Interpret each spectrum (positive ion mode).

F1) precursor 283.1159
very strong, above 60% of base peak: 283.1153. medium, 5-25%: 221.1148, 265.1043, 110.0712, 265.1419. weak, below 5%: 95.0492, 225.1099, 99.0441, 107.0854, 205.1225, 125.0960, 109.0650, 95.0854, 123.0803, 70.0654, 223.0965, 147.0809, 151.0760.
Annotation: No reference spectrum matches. Ranked ion formulas (unconfirmed): C10H15N6O4+ 0.41. Precursor loses H2O to 265.1043. By mass alone: 125.0960 C8H13O+, 123.0803 C8H11O+, 110.0712 C5H8N3+, 109.0650 C7H9O+, 107.0854 C8H11+, 99.0441 C5H7O2+, 95.0854 C7H11+, 95.0492 C6H7O+. Possible markers: 110.0712 (histidine immonium). Retention 1.3 min.

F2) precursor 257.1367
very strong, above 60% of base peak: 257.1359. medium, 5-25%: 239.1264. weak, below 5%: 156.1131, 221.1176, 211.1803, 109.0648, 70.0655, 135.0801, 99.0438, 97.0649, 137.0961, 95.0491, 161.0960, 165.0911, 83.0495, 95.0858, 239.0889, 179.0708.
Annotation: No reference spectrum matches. No confident formula. Precursor loses H2O to 239.1264. By mass alone: 156.1131 C7H14N3O+, 137.0961 C9H13O+, 135.0801 C9H11O+, 109.0648 C7H9O+, 99.0438 C5H7O2+, 97.0649 C6H9O+, 95.0491 C6H7O+, 70.0655 C4H8N+. Possible markers: 70.0655 (proline immonium). Retention 1.3 min.

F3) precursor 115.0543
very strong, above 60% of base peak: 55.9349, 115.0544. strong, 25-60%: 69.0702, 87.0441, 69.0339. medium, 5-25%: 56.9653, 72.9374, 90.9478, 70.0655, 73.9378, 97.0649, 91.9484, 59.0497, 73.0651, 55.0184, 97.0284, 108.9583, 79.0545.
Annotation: Reads as inorganic or metal-containing ion. This scan alone may not settle the call. Retention 1.4 min.

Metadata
Source given for the study: environmental samples
MS platform: Q Exactive
Method: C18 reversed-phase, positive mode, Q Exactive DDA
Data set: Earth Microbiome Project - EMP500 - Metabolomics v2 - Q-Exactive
